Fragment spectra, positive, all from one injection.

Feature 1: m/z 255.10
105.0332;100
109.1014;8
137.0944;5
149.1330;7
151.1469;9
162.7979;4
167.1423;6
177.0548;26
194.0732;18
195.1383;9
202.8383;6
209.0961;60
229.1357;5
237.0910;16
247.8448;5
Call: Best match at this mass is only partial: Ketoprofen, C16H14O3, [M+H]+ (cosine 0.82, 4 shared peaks). RT 582 s.

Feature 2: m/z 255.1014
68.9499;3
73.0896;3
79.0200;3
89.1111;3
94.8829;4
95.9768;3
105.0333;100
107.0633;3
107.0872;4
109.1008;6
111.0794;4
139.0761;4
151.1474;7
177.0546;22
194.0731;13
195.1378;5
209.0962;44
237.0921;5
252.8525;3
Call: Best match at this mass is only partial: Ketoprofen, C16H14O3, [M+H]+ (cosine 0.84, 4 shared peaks). RT 598 s.

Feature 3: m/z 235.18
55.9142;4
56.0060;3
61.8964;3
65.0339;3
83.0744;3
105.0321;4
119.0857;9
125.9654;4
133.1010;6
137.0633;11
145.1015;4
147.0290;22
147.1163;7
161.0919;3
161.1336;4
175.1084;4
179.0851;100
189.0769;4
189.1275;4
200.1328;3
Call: No annotation. RT 603 s.

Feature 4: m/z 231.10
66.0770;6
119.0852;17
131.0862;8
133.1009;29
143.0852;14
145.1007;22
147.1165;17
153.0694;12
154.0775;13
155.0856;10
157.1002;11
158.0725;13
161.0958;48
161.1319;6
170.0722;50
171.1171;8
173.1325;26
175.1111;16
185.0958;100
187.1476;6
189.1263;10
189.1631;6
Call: Unassigned. RT 633 s.

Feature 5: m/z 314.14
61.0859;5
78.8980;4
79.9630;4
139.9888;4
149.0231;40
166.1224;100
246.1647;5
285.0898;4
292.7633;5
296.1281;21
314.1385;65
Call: No annotation. RT 663 s.

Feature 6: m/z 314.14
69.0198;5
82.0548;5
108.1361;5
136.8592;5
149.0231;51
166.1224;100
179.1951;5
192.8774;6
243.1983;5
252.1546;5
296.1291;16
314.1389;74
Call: No confident match or formula. RT 678 s.

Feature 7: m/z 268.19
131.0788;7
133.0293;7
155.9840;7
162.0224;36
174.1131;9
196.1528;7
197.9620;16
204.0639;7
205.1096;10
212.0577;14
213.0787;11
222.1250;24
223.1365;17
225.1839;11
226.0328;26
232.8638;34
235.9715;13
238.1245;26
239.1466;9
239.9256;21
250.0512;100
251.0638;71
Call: No annotation. RT 702 s.

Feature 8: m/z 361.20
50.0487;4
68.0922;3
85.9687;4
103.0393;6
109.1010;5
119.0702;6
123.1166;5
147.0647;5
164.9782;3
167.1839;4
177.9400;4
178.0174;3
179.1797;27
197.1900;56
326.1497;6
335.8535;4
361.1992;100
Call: Unassigned. RT 714 s.

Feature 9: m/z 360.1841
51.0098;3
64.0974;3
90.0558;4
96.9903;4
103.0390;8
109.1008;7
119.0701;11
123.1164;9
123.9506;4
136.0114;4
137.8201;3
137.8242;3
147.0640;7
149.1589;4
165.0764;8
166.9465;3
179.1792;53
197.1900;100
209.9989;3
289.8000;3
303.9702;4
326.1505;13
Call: Unknown. RT 730 s.

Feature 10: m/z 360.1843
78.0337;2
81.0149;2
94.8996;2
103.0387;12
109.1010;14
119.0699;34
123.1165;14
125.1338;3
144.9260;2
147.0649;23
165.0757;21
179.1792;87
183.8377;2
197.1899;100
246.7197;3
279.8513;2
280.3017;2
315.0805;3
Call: Not annotated. RT 760 s.

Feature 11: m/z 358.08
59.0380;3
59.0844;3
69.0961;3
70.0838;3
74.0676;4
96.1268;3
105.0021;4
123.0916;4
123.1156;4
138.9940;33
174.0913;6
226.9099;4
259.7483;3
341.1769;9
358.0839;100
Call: Not annotated. RT 782 s.

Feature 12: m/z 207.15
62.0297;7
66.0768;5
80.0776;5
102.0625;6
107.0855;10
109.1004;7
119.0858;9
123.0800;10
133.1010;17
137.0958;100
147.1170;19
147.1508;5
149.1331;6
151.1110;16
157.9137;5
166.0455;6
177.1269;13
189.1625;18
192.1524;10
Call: No annotation. RT 846 s.

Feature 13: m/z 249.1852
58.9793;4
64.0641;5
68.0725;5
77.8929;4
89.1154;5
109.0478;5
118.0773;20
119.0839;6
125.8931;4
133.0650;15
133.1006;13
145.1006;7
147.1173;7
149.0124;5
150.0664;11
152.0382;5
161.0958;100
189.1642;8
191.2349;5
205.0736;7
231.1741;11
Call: Unknown. RT 872 s.

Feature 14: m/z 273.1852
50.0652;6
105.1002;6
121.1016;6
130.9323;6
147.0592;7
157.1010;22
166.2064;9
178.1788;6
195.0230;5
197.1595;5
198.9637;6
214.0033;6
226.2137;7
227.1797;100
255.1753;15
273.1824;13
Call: Unassigned. RT 924 s.

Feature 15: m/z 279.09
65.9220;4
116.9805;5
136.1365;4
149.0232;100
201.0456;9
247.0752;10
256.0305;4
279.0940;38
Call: Unknown. RT 927 s.

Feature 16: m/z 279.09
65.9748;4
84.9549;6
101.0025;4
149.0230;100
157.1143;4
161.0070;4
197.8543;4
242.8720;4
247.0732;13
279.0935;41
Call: Unassigned. RT 972 s.

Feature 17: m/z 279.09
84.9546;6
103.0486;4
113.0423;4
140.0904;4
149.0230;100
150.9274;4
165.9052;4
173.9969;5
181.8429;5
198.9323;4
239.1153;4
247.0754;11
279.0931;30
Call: No confident match or formula. RT 987 s.

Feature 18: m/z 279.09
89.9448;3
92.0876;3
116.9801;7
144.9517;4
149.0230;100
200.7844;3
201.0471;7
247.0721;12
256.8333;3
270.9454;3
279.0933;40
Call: No confident match or formula. RT 1002 s.

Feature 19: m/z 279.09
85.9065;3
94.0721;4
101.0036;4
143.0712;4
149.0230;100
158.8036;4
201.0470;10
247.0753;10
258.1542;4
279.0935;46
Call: Not annotated. RT 1017 s.

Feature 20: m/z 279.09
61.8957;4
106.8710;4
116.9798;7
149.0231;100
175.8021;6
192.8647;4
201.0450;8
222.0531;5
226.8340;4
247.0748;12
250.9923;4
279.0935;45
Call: No annotation. RT 1033 s.

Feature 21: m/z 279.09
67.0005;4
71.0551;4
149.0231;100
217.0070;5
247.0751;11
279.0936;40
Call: Not annotated. RT 1134 s.

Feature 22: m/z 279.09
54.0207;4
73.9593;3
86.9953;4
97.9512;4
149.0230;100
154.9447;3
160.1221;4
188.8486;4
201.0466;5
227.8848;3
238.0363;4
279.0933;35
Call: Unassigned. RT 1235 s.

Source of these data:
Mass spectrometer: LTQ Orbitrap XL
Preparation in this study: LC-HRMS/MS on LTQ Orbitrap XL, positive electrospray ionization mode.
Study design: Non-target screening of polar organic contaminants in Swiss wastewater effluent using high resolution MS/MS.
Method: positive mode, LTQ Orbitrap XL
Material: wastewater effluent
Project: Characterising Swiss Wastewater with HR-MS/MS 2014
Keywords: Wastewater effluent
